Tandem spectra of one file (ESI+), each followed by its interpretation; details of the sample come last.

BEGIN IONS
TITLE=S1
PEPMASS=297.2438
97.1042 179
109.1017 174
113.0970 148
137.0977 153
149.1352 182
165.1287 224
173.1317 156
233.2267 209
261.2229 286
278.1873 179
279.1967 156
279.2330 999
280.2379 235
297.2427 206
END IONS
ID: Best ion formula, uncertain: C18H33O3+. Elutes at 4.9 min.

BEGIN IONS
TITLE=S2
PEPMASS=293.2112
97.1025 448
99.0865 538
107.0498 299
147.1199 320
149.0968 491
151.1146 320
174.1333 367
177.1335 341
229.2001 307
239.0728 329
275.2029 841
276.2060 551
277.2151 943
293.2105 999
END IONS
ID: The ion is C18H29O3+. Much of the strong signal is not assigned to this ion. Elutes at 4.9 min.

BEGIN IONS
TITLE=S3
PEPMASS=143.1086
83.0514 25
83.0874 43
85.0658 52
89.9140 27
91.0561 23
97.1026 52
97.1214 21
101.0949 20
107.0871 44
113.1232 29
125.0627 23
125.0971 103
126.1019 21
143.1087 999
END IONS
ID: Neutral losses: H2O to 125.0971, 2 H2O to 107.0871, CH2O2 to 97.1026, C2H4O2 to 83.0874. No confident formula. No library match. Elutes at 4.4 min.

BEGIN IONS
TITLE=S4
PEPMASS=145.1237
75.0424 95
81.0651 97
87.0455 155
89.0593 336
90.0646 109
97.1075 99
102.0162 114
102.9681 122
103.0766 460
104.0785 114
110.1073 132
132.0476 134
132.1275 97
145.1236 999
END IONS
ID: Neutral losses: C3H6 to 103.0766. Low-mass fragments fit 89.0593 C4H9O2+. Commonly read as 89.0593 (polyethylene glycol unit), though other structures fit. No confident formula. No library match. Elutes at 4.6 min.

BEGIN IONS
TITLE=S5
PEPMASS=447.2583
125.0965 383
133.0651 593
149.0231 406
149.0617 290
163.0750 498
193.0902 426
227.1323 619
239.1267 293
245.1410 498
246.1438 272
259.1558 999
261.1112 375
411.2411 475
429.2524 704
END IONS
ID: Low-mass fragments fit 125.0965 C8H13O+. No confident formula. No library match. Elutes at 4.6 min.

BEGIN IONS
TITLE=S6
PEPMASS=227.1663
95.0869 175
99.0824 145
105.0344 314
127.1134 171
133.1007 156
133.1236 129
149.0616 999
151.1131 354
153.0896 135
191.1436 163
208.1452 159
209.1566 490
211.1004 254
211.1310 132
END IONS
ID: Neutral losses: 2 H2O to 191.1436. No confident formula. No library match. Elutes at 4.6 min.

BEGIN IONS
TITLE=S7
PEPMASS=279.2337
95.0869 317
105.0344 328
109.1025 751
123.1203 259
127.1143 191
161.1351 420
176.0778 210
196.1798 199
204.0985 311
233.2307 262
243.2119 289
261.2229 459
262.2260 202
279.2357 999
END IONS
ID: Neutral losses: H2O to 261.2229, 2 H2O to 243.2119. No confident formula. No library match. Elutes at 4.9 min.

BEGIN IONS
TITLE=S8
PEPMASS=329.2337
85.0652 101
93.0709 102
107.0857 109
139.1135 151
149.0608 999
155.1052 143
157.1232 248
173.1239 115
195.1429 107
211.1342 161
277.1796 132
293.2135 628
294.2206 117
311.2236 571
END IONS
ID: The ion is C18H33O5+. This scan alone may not settle the call. Elutes at 4.4 min.

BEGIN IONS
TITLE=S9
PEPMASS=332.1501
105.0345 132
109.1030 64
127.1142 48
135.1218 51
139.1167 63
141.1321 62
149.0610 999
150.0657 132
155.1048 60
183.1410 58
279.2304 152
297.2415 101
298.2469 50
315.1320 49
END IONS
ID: Best ion formula, uncertain: C18H22NO5+. Elutes at 4.8 min.

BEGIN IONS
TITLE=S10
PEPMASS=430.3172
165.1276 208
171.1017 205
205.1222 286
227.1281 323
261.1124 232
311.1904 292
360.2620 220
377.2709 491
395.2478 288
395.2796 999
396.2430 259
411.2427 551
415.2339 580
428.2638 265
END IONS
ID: Neutral losses: H2O + NH3 to 395.2796. Low-mass fragments fit 171.1017 C9H15O3+, 165.1276 C11H17O+. No confident formula. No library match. Elutes at 4.5 min.

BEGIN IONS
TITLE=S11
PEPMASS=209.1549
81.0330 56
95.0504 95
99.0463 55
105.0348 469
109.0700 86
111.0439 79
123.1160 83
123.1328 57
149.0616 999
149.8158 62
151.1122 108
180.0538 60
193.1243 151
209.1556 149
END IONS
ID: Best ion formula, uncertain: C13H21O2+. This scan alone may not settle the call. Much of the strong signal is not assigned to this ion. Elutes at 4.4 min.

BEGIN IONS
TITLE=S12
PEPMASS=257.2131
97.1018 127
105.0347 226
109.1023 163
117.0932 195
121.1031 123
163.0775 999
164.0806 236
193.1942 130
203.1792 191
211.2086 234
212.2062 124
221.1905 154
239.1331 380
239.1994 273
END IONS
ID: Best ion formula, uncertain: C15H29O3+. This scan alone may not settle the call. Much of the strong signal is not assigned to this ion. Elutes at 4.9 min.

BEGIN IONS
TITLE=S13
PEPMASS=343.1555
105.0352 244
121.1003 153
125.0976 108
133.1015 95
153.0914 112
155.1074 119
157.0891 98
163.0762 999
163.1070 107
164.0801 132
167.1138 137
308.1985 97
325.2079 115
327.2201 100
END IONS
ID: Best ion formula, uncertain: C20H23O5+. Elutes at 4.4 min.

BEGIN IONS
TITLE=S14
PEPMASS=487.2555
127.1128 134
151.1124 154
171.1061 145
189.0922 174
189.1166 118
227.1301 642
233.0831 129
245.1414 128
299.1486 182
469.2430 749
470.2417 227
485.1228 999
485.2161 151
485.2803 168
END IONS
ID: Neutral losses: H2O to 469.2430. No confident formula. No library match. Elutes at 4.6 min.

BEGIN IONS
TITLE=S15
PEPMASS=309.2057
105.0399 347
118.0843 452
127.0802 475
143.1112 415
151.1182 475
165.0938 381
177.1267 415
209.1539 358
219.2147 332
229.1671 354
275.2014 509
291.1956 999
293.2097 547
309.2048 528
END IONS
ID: Best ion formula, uncertain: C18H29O4+. Much of the strong signal is not assigned to this ion. Elutes at 4.6 min.

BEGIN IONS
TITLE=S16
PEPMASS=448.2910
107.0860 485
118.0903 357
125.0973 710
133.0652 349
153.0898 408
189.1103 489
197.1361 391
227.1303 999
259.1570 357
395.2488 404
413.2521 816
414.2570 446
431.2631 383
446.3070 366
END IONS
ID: Best ion formula, uncertain: C22H42NO8+. Elutes at 4.8 min.

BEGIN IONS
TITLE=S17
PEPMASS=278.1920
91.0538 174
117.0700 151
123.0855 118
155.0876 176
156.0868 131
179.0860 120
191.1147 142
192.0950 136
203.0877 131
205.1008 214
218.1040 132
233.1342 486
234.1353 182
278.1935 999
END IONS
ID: Low-mass fragments fit 117.0700 C9H9+, 91.0538 C7H7+. Commonly read as 91.0538 (benzyl or tropylium), though other structures fit. No confident formula. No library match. Elutes at 4.4 min.

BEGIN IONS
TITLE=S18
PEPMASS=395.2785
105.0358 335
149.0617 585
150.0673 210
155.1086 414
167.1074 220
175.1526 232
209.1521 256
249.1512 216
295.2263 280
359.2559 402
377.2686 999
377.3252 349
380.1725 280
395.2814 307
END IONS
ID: Best ion formula, uncertain: C23H39O5+. This scan alone may not settle the call. Much of the strong signal is not assigned to this ion. Elutes at 4.6 min.

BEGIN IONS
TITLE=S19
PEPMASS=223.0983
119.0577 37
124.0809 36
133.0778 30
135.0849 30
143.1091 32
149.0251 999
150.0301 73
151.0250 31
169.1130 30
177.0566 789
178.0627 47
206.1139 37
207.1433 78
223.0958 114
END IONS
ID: Best ion formula, uncertain: C12H15O4+. This scan alone may not settle the call. Much of the strong signal is not assigned to this ion. Elutes at 4.7 min.

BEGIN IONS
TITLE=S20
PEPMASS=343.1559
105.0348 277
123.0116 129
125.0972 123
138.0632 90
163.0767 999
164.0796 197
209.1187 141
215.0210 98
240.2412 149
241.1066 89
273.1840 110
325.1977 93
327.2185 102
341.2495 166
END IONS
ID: Best ion formula, uncertain: C20H23O5+. Elutes at 5.0 min.

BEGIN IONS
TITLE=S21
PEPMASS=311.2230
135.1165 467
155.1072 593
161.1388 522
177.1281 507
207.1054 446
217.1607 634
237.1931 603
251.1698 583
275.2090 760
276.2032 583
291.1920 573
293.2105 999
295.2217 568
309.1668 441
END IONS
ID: Best ion formula, uncertain: C18H31O4+. Much of the strong signal is not assigned to this ion. Elutes at 5.0 min.

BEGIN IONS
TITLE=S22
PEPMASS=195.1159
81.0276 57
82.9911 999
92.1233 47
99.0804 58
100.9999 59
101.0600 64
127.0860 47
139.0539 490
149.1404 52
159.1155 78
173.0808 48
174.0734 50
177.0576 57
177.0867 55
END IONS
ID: Best ion formula, uncertain: C8H20O3P+. This spectrum alone may not be enough to confirm it. Much of the strong signal is not assigned to this ion. Elutes at 4.4 min.

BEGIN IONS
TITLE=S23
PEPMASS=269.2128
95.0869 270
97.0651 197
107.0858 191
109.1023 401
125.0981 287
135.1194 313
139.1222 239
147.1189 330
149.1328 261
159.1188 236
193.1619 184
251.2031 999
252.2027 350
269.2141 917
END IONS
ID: Low-mass fragments fit 149.1328 C11H17+, 107.0858 C8H11+, 97.0651 C6H9O+. No confident formula. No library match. Elutes at 4.6 min.

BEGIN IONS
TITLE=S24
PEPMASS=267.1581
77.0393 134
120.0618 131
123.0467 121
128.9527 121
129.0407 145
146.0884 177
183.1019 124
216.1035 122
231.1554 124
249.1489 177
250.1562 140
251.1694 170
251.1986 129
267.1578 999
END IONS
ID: Best ion formula, uncertain: C15H23O4+. This scan alone may not settle the call. Much of the strong signal is not assigned to this ion. Elutes at 4.8 min.

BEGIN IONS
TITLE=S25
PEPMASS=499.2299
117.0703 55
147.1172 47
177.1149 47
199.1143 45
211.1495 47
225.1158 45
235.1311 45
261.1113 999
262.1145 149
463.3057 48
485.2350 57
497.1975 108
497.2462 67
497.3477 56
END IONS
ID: Best ion formula, uncertain: C26H36NaO8+. Elutes at 4.3 min.
Peak assignments: 261.1113: C15H17O4+; 235.1311: C14H19O3+; 147.1172: C11H15+; 117.0703: C9H9+

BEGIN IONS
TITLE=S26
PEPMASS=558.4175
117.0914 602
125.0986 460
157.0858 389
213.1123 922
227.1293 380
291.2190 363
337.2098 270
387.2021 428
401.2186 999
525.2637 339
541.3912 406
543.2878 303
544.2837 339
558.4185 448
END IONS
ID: Low-mass fragments fit 157.0858 C8H13O3+, 117.0914 C6H13O2+. Candidate ion formulas, none certain: C34H56NO5+, score 0.32. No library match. Elutes at 4.7 min.

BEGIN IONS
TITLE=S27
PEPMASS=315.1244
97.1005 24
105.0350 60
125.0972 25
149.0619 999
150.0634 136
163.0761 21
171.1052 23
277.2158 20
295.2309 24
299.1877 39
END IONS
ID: Best ion formula, uncertain: C18H19O5+. This scan alone may not settle the call. Much of the strong signal is not assigned to this ion. Elutes at 4.5 min.

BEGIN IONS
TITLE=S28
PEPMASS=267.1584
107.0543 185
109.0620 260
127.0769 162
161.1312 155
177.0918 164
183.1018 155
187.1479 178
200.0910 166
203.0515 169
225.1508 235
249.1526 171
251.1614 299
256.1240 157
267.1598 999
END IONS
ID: Best ion formula, uncertain: C15H23O4+. This scan alone may not settle the call. Much of the strong signal is not assigned to this ion. Elutes at 4.3 min.

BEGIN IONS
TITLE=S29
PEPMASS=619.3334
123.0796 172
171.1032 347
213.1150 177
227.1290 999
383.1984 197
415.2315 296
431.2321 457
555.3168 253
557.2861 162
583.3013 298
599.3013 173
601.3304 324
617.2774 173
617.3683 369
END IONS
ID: Neutral losses: CH2O2 + H2O to 555.3168. No confident formula. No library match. Elutes at 4.9 min.

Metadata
Sample origin: Homo sapiens
Mass spectrometer: maXis
Preparation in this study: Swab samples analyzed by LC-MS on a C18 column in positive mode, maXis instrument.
Material: skin swab, navel
Method: C18 column, positive mode, maXis
Dataset: Surferbiome London
